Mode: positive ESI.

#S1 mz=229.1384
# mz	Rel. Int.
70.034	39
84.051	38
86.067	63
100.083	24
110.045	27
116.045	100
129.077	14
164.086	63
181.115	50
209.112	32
Unknown. Eluted at 87 s.

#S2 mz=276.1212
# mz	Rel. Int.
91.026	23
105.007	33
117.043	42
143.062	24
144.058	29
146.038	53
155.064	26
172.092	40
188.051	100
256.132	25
Unknown. Eluted at 87 s.

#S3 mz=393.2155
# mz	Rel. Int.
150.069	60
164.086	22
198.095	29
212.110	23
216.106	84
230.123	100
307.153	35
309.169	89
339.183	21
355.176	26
Mass differences fit 3 H2O to 339.183. Eluted at 88 s.

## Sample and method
Species named by the depositors: Several mushrooms species
Mass spectrometer: impact HD
This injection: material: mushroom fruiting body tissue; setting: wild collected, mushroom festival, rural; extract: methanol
Project: Mount Pisgah Mushrooms 2019 Samples
